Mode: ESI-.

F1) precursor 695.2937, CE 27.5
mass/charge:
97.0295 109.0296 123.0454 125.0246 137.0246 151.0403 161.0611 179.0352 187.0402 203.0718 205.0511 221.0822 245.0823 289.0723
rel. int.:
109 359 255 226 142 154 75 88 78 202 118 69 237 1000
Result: By mass alone: 125.0246 C6H5O3-, 123.0454 C7H7O2-, 109.0296 C6H5O2-, 97.0295 C5H5O2-. Candidate ion formulas, none certain: C34H47O15-, score 0.29.

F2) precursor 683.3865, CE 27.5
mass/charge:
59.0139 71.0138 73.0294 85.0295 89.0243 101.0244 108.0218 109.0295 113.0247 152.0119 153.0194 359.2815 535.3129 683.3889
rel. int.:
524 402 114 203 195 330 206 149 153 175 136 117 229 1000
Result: Ion C32H59O15-, likely [M-H]- of C32H60O15; structure open.
Fragment ions: m/z 59.0139 C2H3O2-; m/z 71.0138 C3H3O2-; m/z 73.0294 C3H5O2-; m/z 85.0295 C4H5O2-; m/z 89.0243 C3H5O3-; m/z 101.0244 C4H5O3-; m/z 108.0218 C6H4O2-•; m/z 109.0295 C6H5O2-; m/z 113.0247 C5H5O3-; m/z 152.0119 C7H4O4-•; m/z 153.0194 C7H5O4-; m/z 359.2815 C20H39O5-; m/z 535.3129 C26H47O11-; m/z 683.3889 precursor

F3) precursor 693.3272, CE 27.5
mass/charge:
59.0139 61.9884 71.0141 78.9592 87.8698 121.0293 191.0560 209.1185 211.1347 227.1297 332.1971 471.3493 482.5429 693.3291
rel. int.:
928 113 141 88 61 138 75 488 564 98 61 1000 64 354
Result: By mass alone: 71.0141 C3H3O2-, 59.0139 C2H3O2-.

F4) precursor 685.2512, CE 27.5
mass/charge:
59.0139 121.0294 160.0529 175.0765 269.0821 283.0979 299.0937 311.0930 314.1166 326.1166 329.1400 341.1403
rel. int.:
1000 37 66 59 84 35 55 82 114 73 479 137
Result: By mass alone: 59.0139 C2H3O2-. Candidate ion formulas, none certain: C35H41O14-, score 0.47; C23H45N2O21-, score 0.10.

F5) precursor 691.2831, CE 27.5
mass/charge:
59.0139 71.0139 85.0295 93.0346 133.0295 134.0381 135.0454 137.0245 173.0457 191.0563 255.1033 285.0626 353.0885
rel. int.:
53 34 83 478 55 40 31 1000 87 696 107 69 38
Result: Candidate ion formulas, none certain: C31H47O17-, score 0.64. Assuming C31H47O17-: assigned ions: 285.0626 C12H13O8-, 255.1033 C16H15O3-, 191.0563 C7H11O6-, 173.0457 C7H9O5-, 137.0245 C7H5O3-, 133.0295 C8H5O2-, 93.0346 C6H5O-, 85.0295 C4H5O2-, 59.0139 C2H3O2-.

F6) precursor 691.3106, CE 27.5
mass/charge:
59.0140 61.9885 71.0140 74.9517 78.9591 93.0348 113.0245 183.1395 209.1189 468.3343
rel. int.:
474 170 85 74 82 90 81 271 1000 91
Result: By mass alone: 113.0245 C5H5O3-, 93.0348 C6H5O-, 71.0140 C3H3O2-, 59.0140 C2H3O2-.

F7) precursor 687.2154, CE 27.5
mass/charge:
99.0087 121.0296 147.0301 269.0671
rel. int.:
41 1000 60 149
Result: Best ion formula, uncertain: C30H39O18-.
Fragment ions: m/z 99.0087 C4H3O3-; m/z 121.0296 C7H5O2-; m/z 147.0301 C5H7O5-; m/z 269.0671 C12H13O7-

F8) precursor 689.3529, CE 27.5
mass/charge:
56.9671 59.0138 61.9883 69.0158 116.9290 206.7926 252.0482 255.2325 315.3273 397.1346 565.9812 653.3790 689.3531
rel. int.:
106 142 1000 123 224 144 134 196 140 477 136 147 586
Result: Neutral losses: HCl to 653.3790. By mass alone: 59.0138 C2H3O2-.

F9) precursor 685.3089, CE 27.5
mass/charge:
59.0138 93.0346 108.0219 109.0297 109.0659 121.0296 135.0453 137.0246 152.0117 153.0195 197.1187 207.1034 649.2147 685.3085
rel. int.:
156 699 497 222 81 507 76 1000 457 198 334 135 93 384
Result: By mass alone: 109.0659 C7H9O-, 109.0297 C6H5O2-, 93.0346 C6H5O-, 59.0138 C2H3O2-. Often a marker: 93.0346 (phenolate); isomers are possible. Candidate ion formulas, none certain: C33H49O15-, score 0.38.

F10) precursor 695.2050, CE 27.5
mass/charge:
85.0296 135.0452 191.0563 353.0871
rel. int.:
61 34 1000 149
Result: Candidate ion formulas, none certain: C28H39O20-, score 0.76. Assuming C28H39O20-: fragment formulas: 353.0871 C16H17O9-, 191.0563 C7H11O6-, 85.0296 C4H5O2-.

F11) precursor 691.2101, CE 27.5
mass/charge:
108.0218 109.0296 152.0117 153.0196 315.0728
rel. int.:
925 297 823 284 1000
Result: Best ion formula, uncertain: C29H39O19-.
Fragment ions: m/z 108.0218 C6H4O2-•; m/z 109.0296 C6H5O2-; m/z 152.0117 C7H4O4-•; m/z 153.0196 C7H5O4-; m/z 315.0728 C13H15O9-

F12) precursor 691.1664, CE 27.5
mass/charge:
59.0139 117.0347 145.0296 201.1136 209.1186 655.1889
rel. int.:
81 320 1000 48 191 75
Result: Candidate ion formulas, none certain: C35H31O15-, score 0.83. The first would be C35H32O15 as [M-H]-. Assuming C35H31O15-: main product ions: 209.1186 C12H17O3-, 201.1136 C10H17O4-, 145.0296 C9H5O2-, 117.0347 C8H5O-, 59.0139 C2H3O2-.

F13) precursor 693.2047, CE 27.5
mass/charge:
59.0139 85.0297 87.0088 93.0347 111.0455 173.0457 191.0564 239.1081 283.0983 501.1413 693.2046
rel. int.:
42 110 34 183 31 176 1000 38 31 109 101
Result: Best ion formula, uncertain: C32H37O17-.
Fragment ions: m/z 59.0139 C2H3O2-; m/z 85.0297 C4H5O2-; m/z 93.0347 C6H5O-; m/z 173.0457 C7H9O5-; m/z 191.0564 C7H11O6-; m/z 501.1413 C25H25O11-; m/z 693.2046 precursor

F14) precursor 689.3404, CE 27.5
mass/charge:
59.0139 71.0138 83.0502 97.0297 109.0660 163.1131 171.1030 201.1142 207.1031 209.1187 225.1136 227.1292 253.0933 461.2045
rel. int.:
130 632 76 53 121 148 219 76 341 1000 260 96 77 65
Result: Best ion formula, uncertain: C33H53O15-.
Fragment ions: m/z 59.0139 C2H3O2-; m/z 71.0138 C3H3O2-; m/z 83.0502 C5H7O-; m/z 97.0297 C5H5O2-; m/z 109.0660 C7H9O-; m/z 163.1131 C11H15O-; m/z 171.1030 C9H15O3-; m/z 201.1142 C10H17O4-; m/z 207.1031 C12H15O3-; m/z 209.1187 C12H17O3-; m/z 225.1136 C12H17O4-; m/z 227.1292 C12H19O4-; m/z 253.0933 C9H17O8-; m/z 461.2045 C21H33O11-

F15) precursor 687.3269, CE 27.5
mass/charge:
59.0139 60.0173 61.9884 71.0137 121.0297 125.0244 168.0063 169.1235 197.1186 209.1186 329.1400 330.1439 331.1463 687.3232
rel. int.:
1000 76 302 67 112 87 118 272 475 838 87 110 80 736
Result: By mass alone: 169.1235 C10H17O2-, 125.0244 C6H5O3-, 71.0137 C3H3O2-, 59.0139 C2H3O2-.

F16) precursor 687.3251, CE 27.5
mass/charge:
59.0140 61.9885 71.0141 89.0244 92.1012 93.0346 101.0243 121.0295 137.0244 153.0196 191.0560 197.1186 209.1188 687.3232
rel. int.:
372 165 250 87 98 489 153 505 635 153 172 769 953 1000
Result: By mass alone: 101.0243 C4H5O3-, 93.0346 C6H5O-, 89.0244 C3H5O3-, 71.0141 C3H3O2-, 59.0140 C2H3O2-. Often a marker: 93.0346 (phenolate); isomers are possible.

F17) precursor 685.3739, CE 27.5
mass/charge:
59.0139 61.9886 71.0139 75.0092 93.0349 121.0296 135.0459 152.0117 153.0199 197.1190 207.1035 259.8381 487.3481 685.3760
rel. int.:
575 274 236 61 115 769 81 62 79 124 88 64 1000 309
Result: By mass alone: 93.0349 C6H5O-, 75.0092 C2H3O3-, 71.0139 C3H3O2-, 59.0139 C2H3O2-. Candidate ion formulas, none certain: C34H57N2O10S-, score 0.09.

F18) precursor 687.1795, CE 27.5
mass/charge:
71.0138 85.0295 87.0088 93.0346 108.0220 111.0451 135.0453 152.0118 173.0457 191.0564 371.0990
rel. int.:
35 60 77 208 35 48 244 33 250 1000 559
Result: Candidate ion formulas, none certain: C29H35O19-, score 0.58. The first would be C29H36O19 as [M-H]-. Assuming C29H35O19-: assigned ions: 371.0990 C16H19O10-, 191.0564 C7H11O6-, 173.0457 C7H9O5-, 135.0453 C8H7O2-, 111.0451 C6H7O2-, 93.0346 C6H5O-, 87.0088 C3H3O3-, 85.0295 C4H5O2-.

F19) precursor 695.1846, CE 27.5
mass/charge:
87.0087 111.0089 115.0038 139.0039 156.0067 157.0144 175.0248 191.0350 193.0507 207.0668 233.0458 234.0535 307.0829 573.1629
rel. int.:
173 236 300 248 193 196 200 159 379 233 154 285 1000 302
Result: Candidate ion formulas, none certain: C31H35O18-, score 0.51. The first would be C31H36O18 as [M-H]-. Assuming C31H35O18-: fragments: 573.1629 C28H29O13-, 307.0829 C15H15O7-, 233.0458 C12H9O5-, 207.0668 C11H11O4-, 193.0507 C10H9O4-, 191.0350 C10H7O4-, 175.0248 C6H7O6-, 157.0144 C6H5O5-, 115.0038 C4H3O4-, 111.0089 C5H3O3-, 87.0087 C3H3O3-.

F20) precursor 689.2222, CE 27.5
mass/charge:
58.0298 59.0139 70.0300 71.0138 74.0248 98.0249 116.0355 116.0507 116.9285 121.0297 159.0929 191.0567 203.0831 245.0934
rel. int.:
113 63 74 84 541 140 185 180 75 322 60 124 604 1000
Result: By mass alone: 159.0929 C10H11N2-, 116.0507 C8H6N-, 116.0355 C4H6NO3-, 98.0249 C4H4NO2-, 74.0248 C2H4NO2-, 71.0138 C3H3O2-, 70.0300 C3H4NO-, 59.0139 C2H3O2-, 58.0298 C2H4NO-. Often a marker: 74.0248 (glycinate); isomers are possible.

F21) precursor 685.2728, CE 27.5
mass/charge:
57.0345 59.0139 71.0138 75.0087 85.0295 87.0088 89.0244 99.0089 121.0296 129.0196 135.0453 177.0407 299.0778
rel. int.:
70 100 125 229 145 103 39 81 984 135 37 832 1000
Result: By mass alone: 129.0196 C5H5O4-, 99.0089 C4H3O3-, 87.0088 C3H3O3-, 85.0295 C4H5O2-, 75.0087 C2H3O3-, 71.0138 C3H3O2-, 59.0139 C2H3O2-, 57.0345 C3H5O-. Candidate ion formulas, none certain: C32H45O16-, score 0.44.

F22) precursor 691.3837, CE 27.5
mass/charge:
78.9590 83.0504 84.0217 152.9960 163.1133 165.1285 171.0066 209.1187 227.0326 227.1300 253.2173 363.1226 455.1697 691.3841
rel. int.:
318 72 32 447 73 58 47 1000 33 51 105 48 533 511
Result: Best ion formula, uncertain: C34H60O12P-.
Fragment ions: m/z 78.9590 O3P-; m/z 83.0504 C5H7O-; m/z 152.9960 C3H6O5P-; m/z 163.1133 C11H15O-; m/z 165.1285 C11H17O-; m/z 171.0066 C3H8O6P-; m/z 209.1187 C12H17O3-; m/z 227.1300 C12H19O4-; m/z 253.2173 C16H29O2-; m/z 363.1226 C15H24O8P-; m/z 455.1697 C18H32O11P-; m/z 691.3841 precursor

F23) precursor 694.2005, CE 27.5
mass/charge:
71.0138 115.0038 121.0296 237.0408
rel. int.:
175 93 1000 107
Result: By mass alone: 115.0038 C4H3O4-, 71.0138 C3H3O2-. Candidate ion formulas, none certain: C31H36NO17-, score 0.40; C28H40NO17S-, score 0.11.

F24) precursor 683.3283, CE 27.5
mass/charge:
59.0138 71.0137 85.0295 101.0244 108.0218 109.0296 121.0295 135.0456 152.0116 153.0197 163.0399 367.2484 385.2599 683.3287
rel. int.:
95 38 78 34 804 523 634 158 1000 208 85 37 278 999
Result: Best ion formula, uncertain: C34H51O14-.
Fragment ions: m/z 59.0138 C2H3O2-; m/z 85.0295 C4H5O2-; m/z 108.0218 C6H4O2-•; m/z 109.0296 C6H5O2-; m/z 121.0295 C7H5O2-; m/z 135.0456 C8H7O2-; m/z 152.0116 C7H4O4-•; m/z 153.0197 C7H5O4-; m/z 163.0399 C9H7O3-; m/z 385.2599 C21H37O6-; m/z 683.3287 precursor

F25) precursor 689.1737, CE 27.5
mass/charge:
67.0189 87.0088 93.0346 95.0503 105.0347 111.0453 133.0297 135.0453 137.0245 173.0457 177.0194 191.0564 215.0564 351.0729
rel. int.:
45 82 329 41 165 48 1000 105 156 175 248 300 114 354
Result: Candidate ion formulas, none certain: C32H33O17-, score 0.52. The first would be C32H34O17 as [M-H]-. Assuming C32H33O17-: assigned ions: 351.0729 C16H15O9-, 215.0564 C9H11O6-, 191.0564 C7H11O6-, 177.0194 C9H5O4-, 173.0457 C7H9O5-, 137.0245 C7H5O3-, 135.0453 C8H7O2-, 133.0297 C8H5O2-, 111.0453 C6H7O2-, 105.0347 C7H5O-, 95.0503 C6H7O-, 93.0346 C6H5O-, 87.0088 C3H3O3-, 67.0189 C4H3O-.

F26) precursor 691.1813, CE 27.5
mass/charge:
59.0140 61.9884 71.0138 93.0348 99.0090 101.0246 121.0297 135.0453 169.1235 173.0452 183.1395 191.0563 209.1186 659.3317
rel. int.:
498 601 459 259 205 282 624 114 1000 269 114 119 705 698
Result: By mass alone: 169.1235 C10H17O2-, 101.0246 C4H5O3-, 99.0090 C4H3O3-, 93.0348 C6H5O-, 71.0138 C3H3O2-, 59.0140 C2H3O2-. Often a marker: 93.0348 (phenolate); isomers are possible.

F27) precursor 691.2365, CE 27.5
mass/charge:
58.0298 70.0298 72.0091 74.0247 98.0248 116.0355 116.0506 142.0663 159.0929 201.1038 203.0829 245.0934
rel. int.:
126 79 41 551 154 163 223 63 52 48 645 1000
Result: By mass alone: 159.0929 C10H11N2-, 142.0663 C10H8N-, 116.0506 C8H6N-, 116.0355 C4H6NO3-, 98.0248 C4H4NO2-, 74.0247 C2H4NO2-, 70.0298 C3H4NO-, 58.0298 C2H4NO-. Often a marker: 74.0247 (glycinate); isomers are possible. Candidate ion formulas, none certain: C33H35N6O11-, score 0.16.

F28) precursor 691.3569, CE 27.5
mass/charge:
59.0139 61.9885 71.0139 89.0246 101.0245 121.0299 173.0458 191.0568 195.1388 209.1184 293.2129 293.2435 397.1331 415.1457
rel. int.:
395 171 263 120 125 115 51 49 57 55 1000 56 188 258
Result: Best ion formula, uncertain: C33H55O15-.
Fragment ions: m/z 59.0139 C2H3O2-; m/z 71.0139 C3H3O2-; m/z 89.0246 C3H5O3-; m/z 101.0245 C4H5O3-; m/z 121.0299 C7H5O2-; m/z 173.0458 C7H9O5-; m/z 191.0568 C7H11O6-; m/z 195.1388 C12H19O2-; m/z 209.1184 C12H17O3-; m/z 293.2129 C18H29O3-; m/z 415.1457 C15H27O13-

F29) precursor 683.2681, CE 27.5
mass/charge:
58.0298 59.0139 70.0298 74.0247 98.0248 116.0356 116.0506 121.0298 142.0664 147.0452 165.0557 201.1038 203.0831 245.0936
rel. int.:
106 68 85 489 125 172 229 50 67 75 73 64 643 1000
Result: By mass alone: 142.0664 C10H8N-, 116.0506 C8H6N-, 116.0356 C4H6NO3-, 98.0248 C4H4NO2-, 74.0247 C2H4NO2-, 70.0298 C3H4NO-, 59.0139 C2H3O2-, 58.0298 C2H4NO-. Often a marker: 74.0247 (glycinate); isomers are possible. Candidate ion formulas, none certain: C31H43N2O15-, score 0.18.

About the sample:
Study organism: Prunus persica
Instrument: Q Exactive
Study: Reference metabolome of Prunus persica, several tissues, redundant spectra removed
